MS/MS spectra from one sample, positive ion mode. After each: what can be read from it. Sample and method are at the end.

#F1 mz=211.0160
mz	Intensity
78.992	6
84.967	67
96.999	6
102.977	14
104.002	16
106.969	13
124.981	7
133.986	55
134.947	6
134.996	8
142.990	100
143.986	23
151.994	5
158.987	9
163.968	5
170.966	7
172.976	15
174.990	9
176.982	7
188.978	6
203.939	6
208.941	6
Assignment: Reads as inorganic or metal-containing ion. Confidence 0.80. RT = 1.3 min

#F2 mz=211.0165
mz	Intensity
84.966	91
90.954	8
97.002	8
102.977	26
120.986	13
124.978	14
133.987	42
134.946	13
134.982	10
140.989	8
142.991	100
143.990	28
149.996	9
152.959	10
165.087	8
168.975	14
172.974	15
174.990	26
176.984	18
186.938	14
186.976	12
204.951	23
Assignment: Reads as inorganic or metal-containing ion. A better scan would help confirm this. Confidence 0.78. RT = 1.4 min

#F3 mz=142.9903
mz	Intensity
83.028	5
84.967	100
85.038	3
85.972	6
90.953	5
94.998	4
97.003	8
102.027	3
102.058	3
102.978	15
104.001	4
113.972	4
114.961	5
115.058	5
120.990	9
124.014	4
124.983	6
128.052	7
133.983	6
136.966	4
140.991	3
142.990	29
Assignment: Reads as inorganic or metal-containing ion. Confidence 0.80. RT = 1.4 min

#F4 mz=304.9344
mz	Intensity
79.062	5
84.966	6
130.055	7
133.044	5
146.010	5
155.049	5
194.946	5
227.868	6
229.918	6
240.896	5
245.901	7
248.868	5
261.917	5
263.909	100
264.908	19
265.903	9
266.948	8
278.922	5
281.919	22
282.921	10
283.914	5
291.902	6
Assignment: Reads as inorganic or metal-containing ion. A better scan would help confirm this. Confidence 0.78. RT = 1.2 min

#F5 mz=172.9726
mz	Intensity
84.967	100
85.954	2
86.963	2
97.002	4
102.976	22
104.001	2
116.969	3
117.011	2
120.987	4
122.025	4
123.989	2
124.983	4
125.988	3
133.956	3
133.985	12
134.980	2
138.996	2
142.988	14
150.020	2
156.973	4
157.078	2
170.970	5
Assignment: Reads as inorganic or metal-containing ion. Confidence 0.80. RT = 1.4 min

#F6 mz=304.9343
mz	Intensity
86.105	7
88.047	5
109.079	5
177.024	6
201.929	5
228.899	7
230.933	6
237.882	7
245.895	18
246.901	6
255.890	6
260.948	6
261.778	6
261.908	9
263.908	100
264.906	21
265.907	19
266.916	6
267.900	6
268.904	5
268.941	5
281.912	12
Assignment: Reads as inorganic or metal-containing ion. A better scan would help confirm this. Confidence 0.78. RT = 1.3 min

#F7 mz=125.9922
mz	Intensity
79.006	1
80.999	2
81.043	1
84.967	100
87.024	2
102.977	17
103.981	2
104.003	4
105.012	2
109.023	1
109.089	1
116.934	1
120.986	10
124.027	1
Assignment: Reads as inorganic or metal-containing ion. Confidence 0.80. RT = 1.2 min

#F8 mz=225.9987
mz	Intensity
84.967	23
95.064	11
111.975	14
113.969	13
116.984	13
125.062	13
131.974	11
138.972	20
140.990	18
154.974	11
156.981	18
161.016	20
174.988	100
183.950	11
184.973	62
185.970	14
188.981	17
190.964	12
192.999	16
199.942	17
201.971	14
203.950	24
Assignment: Mass differences fit H2O + NH3 to 190.964. Tentative formulas, best first: C9H8NO2S2+ 0.78. If right, neutral C9H7NO2S2, [M+H]+. If C9H8NO2S2+: peaks explained: 185.970 C6H4NO2S2+, 184.973 C7H5O2S2+, 116.984 C4H5S2+. RT = 1.3 min

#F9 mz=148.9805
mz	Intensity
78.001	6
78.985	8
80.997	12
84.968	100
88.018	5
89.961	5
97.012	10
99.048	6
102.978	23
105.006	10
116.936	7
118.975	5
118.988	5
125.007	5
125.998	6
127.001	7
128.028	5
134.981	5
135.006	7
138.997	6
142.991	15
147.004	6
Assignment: Reads as inorganic or metal-containing ion. A better scan would help confirm this. Confidence 0.77. RT = 1.3 min

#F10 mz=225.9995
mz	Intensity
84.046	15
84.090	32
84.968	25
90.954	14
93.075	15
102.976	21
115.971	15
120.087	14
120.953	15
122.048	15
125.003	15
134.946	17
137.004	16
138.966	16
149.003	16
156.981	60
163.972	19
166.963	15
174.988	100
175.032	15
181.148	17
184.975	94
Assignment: Unknown. RT = 1.3 min

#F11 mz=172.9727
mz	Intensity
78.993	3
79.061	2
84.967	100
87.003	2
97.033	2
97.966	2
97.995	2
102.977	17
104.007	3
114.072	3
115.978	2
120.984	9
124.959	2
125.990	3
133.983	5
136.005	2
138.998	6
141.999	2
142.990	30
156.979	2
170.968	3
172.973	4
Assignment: Reads as inorganic or metal-containing ion. Confidence 0.80. RT = 1.3 min

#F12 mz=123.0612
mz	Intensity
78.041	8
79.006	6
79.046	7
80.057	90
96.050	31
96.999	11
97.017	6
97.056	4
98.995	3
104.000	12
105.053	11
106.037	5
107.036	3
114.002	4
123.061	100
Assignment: Mass differences fit HCN to 96.050, HNCO to 80.057. RT = 1.2 min

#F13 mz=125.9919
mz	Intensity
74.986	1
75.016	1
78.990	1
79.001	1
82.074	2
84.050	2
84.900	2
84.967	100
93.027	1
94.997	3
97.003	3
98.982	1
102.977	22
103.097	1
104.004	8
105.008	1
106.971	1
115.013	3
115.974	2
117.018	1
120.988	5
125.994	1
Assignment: Reads as inorganic or metal-containing ion. Confidence 0.80. RT = 1.2 min

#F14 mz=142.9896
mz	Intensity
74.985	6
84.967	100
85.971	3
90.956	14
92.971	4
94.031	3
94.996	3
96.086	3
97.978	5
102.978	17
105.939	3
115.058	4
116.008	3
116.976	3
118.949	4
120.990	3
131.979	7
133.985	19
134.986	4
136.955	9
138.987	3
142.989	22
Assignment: Reads as inorganic or metal-containing ion. Confidence 0.80. RT = 1.2 min

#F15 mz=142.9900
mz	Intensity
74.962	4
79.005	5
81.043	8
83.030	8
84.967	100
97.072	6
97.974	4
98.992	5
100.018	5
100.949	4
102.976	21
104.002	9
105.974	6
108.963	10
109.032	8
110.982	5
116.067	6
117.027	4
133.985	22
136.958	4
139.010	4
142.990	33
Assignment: Reads as inorganic or metal-containing ion. Confidence 0.80. RT = 1.3 min

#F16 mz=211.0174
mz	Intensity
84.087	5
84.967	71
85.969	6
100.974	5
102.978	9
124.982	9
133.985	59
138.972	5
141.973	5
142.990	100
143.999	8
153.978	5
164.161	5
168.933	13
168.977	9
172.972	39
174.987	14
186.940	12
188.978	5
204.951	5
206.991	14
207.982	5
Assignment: Reads as inorganic or metal-containing ion. A better scan would help confirm this. Confidence 0.76. RT = 1.2 min

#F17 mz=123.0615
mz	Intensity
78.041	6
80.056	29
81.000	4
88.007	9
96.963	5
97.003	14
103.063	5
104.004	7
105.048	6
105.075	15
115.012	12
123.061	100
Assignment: Mass differences fit HNCO to 80.056, CH3NO to 78.041. RT = 1.2 min

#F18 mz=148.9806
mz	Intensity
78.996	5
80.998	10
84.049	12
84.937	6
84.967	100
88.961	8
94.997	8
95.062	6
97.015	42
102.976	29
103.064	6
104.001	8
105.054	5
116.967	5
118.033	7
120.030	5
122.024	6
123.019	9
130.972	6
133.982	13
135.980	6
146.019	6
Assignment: Reads as inorganic or metal-containing ion. A better scan would help confirm this. Confidence 0.78. RT = 1.2 min

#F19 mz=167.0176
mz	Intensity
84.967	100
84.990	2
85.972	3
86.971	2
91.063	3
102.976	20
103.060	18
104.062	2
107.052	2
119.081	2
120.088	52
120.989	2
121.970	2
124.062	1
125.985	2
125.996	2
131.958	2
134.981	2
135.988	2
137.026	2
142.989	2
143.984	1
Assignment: Reads as inorganic or metal-containing ion. A better scan would help confirm this. Confidence 0.77. RT = 1.2 min

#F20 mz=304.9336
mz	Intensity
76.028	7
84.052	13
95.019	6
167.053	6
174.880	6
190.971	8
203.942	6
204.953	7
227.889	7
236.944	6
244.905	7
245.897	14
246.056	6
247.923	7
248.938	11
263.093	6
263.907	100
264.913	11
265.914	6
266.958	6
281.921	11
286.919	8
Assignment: Reads as inorganic or metal-containing ion. A better scan would help confirm this. Confidence 0.78. RT = 1.2 min

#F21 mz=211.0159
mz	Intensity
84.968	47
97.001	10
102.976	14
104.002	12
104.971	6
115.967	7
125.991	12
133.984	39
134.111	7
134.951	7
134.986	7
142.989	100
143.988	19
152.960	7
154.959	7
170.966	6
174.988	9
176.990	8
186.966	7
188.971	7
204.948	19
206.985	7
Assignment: Reads as inorganic or metal-containing ion. A better scan would help confirm this. Confidence 0.78. RT = 1.3 min

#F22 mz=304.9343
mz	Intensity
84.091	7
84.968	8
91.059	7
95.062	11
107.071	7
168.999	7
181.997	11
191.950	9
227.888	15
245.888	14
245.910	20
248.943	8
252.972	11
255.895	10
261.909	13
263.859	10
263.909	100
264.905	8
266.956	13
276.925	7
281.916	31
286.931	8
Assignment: Reads as inorganic or metal-containing ion. A better scan would help confirm this. Confidence 0.78. RT = 1.2 min

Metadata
Organism: Mus musculus
Mass spectrometer: impact
Extract: aqueous (50% methanol)
Material: ear tissue, lesion site or matched center
Time: 8 weeks post-infection
Treatment: uninfected control
Title: Leishmania major ear infection Apr 2017
